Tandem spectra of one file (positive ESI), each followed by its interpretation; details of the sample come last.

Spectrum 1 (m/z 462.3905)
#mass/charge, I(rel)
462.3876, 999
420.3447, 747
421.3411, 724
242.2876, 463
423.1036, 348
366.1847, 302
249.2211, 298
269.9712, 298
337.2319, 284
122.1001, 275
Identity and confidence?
The ion is C27H53NNaO3+. Another ion of the same compound would help confirm this. Much of the strong signal is not assigned to this ion. Elutes at 10.5 min.

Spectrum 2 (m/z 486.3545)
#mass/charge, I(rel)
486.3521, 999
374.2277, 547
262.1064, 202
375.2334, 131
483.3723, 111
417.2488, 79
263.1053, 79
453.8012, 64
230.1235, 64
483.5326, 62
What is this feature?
Ion formula probably C28H49NNaO4+. Another ion of the same compound would help confirm this. Elutes at 9.9 min.

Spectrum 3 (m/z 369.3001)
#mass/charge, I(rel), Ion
99.0434, 999, C5H7O2+
127.0388, 389, C6H7O3+
324.3210, 196, 
264.2698, 170, 
87.1008, 88, 
324.3727, 85, 
184.0688, 79, 
81.0306, 77, 
353.3436, 73, 
231.1378, 72, 
Identity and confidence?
Ion formula probably C22H41O4+. (p = 0.78). Elutes at 9.8 min.

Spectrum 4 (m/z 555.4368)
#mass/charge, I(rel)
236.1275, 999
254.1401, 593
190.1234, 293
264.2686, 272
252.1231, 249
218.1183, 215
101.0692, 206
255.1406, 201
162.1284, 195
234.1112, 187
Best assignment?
By mass alone: 162.1284 C11H16N+, 101.0692 C4H9N2O+. No formula scored well. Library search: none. Elutes at 9.7 min.

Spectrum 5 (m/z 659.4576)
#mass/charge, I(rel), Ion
659.4610, 999, C36H64N2NaO7+ (precursor)
520.5114, 329, 
599.4380, 254, C34H60N2NaO5+ loss of C2H4O2
445.2711, 231, 
502.5159, 217, 
548.3364, 215, 
333.1310, 194, 
547.3299, 194, C28H48N2NaO7+
237.1636, 176, C18H21+
273.1886, 176, 
What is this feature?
Likely formula C36H64N2O7 ([M+Na]+, ion C36H64N2NaO7+). A better scan would help confirm this. (p = 0.82). Elutes at 9.7 min.

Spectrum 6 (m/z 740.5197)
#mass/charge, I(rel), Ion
603.5348, 999, C39H71O4+
184.0728, 801, 
599.4911, 353, 
601.5150, 307, C39H69O4+
740.5195, 281, C41H75NO8P+ (precursor)
164.0090, 239, C4H7NO4P+
185.0741, 230, 
738.5049, 204, 
600.5070, 201, C35H71NO4P+
186.0841, 199, 
Which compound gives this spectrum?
Ion formula probably C41H75NO8P+. (p = 0.74). Elutes at 9.6 min.

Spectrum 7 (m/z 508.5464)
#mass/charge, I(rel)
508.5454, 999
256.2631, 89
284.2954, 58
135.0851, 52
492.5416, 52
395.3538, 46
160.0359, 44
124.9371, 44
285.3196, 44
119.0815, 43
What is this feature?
Ion formula probably C34H70NO+. A better scan would help confirm this. Elutes at 9.1 min.

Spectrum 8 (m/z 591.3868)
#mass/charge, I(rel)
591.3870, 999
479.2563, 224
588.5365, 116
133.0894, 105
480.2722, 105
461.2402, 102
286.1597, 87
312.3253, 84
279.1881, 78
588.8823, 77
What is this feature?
Ion formula probably C34H55O8+. A better scan would help confirm this. Elutes at 9.6 min.

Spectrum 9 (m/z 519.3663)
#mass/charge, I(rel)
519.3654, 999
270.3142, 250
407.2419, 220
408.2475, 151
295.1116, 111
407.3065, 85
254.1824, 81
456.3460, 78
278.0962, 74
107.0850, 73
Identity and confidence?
By mass alone: 107.0850 C8H11+. No formula scored well. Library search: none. Elutes at 10.4 min.

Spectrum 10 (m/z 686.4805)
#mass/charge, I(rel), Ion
251.0885, 999, C13H15O5+
269.1011, 745, C13H17O6+
325.1630, 334, C17H25O6+
233.0806, 267, C13H13O4+
270.1026, 227, 
205.0874, 214, 
307.1470, 205, C24H19+
308.1436, 168, C23H18N+
309.1514, 156, C13H25O8+
364.2109, 141, C20H30NO5+
Best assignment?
Ion formula probably C37H68NO10+. Another ion of the same compound would help confirm this. (p = 0.58). Elutes at 10.2 min.

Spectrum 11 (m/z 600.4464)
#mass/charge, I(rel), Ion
225.0764, 999, C11H13O5+
207.0652, 313, C11H11O4+
179.0697, 189, C10H11O3+
226.0799, 147, 
197.0807, 95, C10H13O4+
281.1369, 89, C15H21O5+
299.1479, 82, C15H23O6+
161.0601, 80, C10H9O2+
151.0752, 69, C9H11O2+
189.0550, 55, C11H9O3+
What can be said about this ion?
Likely formula C33H58O8 ([M+NH4]+, ion C33H62NO8+). (p = 0.80). Elutes at 10.3 min.

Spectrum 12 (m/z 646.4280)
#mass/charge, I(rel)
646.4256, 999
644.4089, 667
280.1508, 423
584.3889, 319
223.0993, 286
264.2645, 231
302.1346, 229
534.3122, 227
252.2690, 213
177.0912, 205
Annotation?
No formula scored well. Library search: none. Elutes at 9.6 min.

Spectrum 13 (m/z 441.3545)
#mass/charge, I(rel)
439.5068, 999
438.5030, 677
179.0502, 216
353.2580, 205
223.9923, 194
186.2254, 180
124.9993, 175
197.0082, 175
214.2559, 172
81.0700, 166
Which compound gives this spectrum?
By mass alone: 81.0700 C6H9+. No formula scored well. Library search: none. Elutes at 9.4 min.

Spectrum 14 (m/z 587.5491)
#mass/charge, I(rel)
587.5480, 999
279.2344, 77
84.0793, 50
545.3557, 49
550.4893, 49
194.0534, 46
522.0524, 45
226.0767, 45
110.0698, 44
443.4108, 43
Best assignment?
Ion formula probably C36H72N2NaO2+. Another ion of the same compound would help confirm this. Elutes at 10.4 min.

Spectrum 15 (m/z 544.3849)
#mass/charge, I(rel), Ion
225.0741, 999, C11H13O5+
179.0719, 379, 
207.0645, 248, C11H11O4+
281.1400, 174, 
139.0763, 145, C8H11O2+
515.0582, 128, 
244.0735, 126, 
363.3036, 126, C27H39+
319.1880, 122, 
151.0768, 120, 
Which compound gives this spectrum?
Ion formula probably C29H54NO8+. A better scan would help confirm this. (p = 0.78). Elutes at 9.4 min.

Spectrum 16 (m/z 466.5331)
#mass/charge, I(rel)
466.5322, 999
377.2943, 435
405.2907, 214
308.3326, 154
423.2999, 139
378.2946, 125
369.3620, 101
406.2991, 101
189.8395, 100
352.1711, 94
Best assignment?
Ion formula probably C32H68N+. A better scan would help confirm this. Much of the strong signal is not assigned to this ion. Elutes at 9.7 min.

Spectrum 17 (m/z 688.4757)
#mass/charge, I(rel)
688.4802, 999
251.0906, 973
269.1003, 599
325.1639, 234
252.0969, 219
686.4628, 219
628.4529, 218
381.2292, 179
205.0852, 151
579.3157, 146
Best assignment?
Mass differences fit C2H4O2 to 628.4529. Tentative formulas, best first: C40H66NO8+ (score 0.14, explains 84%). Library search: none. Elutes at 10.3 min.

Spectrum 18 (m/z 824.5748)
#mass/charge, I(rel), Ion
184.0724, 999, 
766.5656, 202, C44H81NO7P+ loss of C2H2O2
186.0799, 156, 
824.5780, 153, C46H83NO9P+ (precursor)
306.0024, 149, 
641.5045, 146, 
264.2636, 132, 
630.6125, 132, 
146.9782, 131, 
640.6569, 104, 
Best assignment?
Likely formula C46H82NO9P ([M+H]+, ion C46H83NO9P+). A better scan would help confirm this. (p = 0.77). Elutes at 9.1 min.

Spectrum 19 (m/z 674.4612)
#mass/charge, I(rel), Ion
323.1846, 999, C18H27O5+
267.1223, 751, C14H19O5+
433.1838, 432, C23H29O8+
527.2970, 320, 
324.1895, 290, 
415.1746, 255, 
471.2370, 235, 
489.2469, 175, C27H37O8+
528.3039, 166, 
268.1277, 141, 
Best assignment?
Likely CC(C)(C)c1cc(CCC(=O)OCC(CO)(CO)COC(=O)CCc2cc(C(C)(C)C)c(O)c(C(C)(C)C)c2)cc(C(C)(C)C)c1O (C39H60O8, [M+NH4]+). (p = 0.77). Elutes at 8.5 min.
Chance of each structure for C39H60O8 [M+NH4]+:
- CC(C)(C)c1cc(CCC(=O)OCC(CO)(CO)COC(=O)CCc2cc(C(C)(C)C)c(O)c(C(C)(C)C)c2)cc(C(C)(C)C)c1O: 0.77
- something else: 0.23

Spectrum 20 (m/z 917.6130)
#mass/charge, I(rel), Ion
471.2377, 999, C27H35O7+
527.3009, 859, C31H43O7+
415.1738, 774, C23H27O7+
581.2388, 671, C32H37O10+
472.2420, 465, 
416.1762, 406, 
731.4090, 320, C44H59O9+
693.3654, 310, C40H53O10+
259.1680, 299, C17H23O2+
675.3543, 294, C40H51O9+
What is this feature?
Tentatively CC(C)(C)c1cc(CCC(=O)OCC(CO)(COC(=O)CCc2cc(C(C)(C)C)c(O)c(C(C)(C)C)c2)COC(=O)CCc2cc(C(C)(C)C)c(O)c(C(C)(C)C)c2)cc(C(C)(C)C)c1O (C56H84O10, [M+H]+). A better scan would help confirm this. (p = 0.68). Elutes at 10.1 min.
Chance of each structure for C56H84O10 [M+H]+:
- CC(C)(C)c1cc(CCC(=O)OCC(CO)(COC(=O)CCc2cc(C(C)(C)C)c(O)c(C(C)(C)C)c2)COC(=O)CCc2cc(C(C)(C)C)c(O)c(C(C)(C)C)c2)cc(C(C)(C)C)c1O: 0.68
- something else: 0.32

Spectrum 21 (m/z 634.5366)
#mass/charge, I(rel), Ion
353.2649, 999, C21H37O4+
304.2587, 480, 
354.2693, 443, 
264.2668, 279, C18H34N+
305.2697, 192, 
184.0710, 111, 
246.1164, 111, 
261.8936, 105, 
435.7502, 104, 
352.2534, 99, 
Annotation?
Ion formula probably C39H72NO5+. A better scan would help confirm this. (p = 0.84). Elutes at 8.5 min.

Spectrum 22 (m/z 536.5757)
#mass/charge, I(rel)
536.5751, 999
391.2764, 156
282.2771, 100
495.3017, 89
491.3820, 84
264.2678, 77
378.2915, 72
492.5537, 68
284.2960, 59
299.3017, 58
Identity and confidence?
Ion formula probably C36H74NO+. A better scan would help confirm this. Elutes at 9.8 min.

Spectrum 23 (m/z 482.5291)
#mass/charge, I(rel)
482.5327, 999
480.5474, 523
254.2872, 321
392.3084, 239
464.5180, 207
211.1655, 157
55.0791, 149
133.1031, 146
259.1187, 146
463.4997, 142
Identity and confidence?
Mass differences fit H2O to 464.5180. No formula scored well. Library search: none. Elutes at 10.0 min.

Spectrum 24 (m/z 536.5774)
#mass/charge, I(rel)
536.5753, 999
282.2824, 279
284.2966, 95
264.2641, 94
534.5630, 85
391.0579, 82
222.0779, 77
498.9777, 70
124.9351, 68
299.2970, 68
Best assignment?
Ion formula probably C36H74NO+. A better scan would help confirm this. Elutes at 10.3 min.

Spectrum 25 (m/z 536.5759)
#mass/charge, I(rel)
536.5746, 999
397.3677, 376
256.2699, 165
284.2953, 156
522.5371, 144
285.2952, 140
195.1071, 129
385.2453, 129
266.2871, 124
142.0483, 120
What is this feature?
Ion formula probably C36H74NO+. A better scan would help confirm this. Much of the strong signal is not assigned to this ion. Elutes at 9.1 min.

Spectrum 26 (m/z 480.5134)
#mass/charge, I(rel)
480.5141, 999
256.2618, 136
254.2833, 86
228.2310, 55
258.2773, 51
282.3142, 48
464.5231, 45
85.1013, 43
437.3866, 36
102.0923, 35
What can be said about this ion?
Ion formula probably C32H66NO+. Elutes at 10.7 min.

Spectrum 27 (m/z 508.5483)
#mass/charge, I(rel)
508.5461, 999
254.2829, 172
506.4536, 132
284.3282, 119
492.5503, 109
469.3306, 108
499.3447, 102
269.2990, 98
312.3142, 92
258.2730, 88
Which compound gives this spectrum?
Ion formula probably C34H70NO+. A better scan would help confirm this. Elutes at 10.7 min.

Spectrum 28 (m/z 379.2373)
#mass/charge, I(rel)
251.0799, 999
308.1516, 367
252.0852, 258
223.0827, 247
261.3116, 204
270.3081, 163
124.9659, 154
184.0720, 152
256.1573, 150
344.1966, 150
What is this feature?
Ion formula probably C24H31N2O2+. Much of the strong signal is not assigned to this ion. Elutes at 9.6 min.

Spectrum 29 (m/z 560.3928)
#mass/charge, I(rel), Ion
560.3923, 999, C31H55NNaO6+ (precursor)
197.0800, 886, C10H13O4+
179.0706, 525, C10H11O3+
151.0760, 495, C9H11O2+
558.3754, 448, 
448.2682, 346, C23H39NNaO6+
239.0891, 286, 
391.2055, 184, C20H32NaO6+
503.3365, 184, 
449.2657, 175, 
Annotation?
Ion formula probably C31H55NNaO6+. (p = 0.59). Elutes at 9.6 min.

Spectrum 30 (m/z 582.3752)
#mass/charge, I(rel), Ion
397.3647, 999, C25H49O3+
398.3725, 484, 
173.0197, 463, C3H10O6P+
106.0472, 290, 
307.2034, 208, 
264.2741, 177, 
305.3176, 170, C22H41+
101.0687, 160, 
195.0018, 158, 
89.0560, 154, 
Identity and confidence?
A weak lead: PS O-22:0, C28H56NO9P, [M+H]+. (p = 0.57). Elutes at 8.8 min.

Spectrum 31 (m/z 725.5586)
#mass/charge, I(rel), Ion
184.0730, 999, 
666.4901, 292, 
185.0788, 285, 
544.5032, 258, 
685.4464, 256, 
723.6532, 244, 
542.4900, 227, C36H64NO2+
204.0939, 212, 
521.5130, 205, 
186.0726, 188, 
What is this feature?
Ion formula probably C41H78N2O6P+. (p = 0.57). Elutes at 8.8 min.

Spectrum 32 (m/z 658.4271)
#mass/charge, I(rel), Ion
658.4293, 999, C36H61NNaO8+ (precursor)
292.1564, 303, 
598.4055, 241, C34H57NNaO6+ loss of C2H4O2
274.1437, 141, C16H20NO3+
310.1671, 88, 
248.1523, 85, 
546.3036, 76, C28H45NNaO8+
177.1160, 72, 
160.1135, 69, 
201.1278, 67, C14H17O+
What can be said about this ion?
Ion formula probably C36H61NNaO8+. Another ion of the same compound would help confirm this. (p = 0.66). Elutes at 9.8 min.

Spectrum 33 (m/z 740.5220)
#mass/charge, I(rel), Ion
184.0730, 999, 
603.5343, 666, C39H71O4+
682.4755, 403, C38H69NO7P+ loss of C3H6O
683.4887, 384, 
599.5066, 350, C39H67O4+
601.5214, 308, C39H69O4+
602.5223, 263, 
120.9648, 253, 
263.2374, 245, C18H31O+
135.1137, 224, 
What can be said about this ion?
Ion formula probably C41H75NO8P+. (p = 0.74). Elutes at 8.9 min.

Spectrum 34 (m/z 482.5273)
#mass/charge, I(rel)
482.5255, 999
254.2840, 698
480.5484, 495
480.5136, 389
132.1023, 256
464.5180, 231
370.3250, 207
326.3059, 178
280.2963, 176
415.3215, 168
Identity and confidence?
Mass differences fit H2O to 464.5180. By mass alone: 132.1023 C6H14NO2+. No formula scored well. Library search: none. Elutes at 10.5 min.

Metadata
Study organism: Homo sapiens
Instrument: maXis
Preparation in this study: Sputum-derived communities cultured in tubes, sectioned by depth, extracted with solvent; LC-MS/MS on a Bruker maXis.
Treatment: tobramycin
Material: sputum culture section
Data set: 3D WinCF Tubes
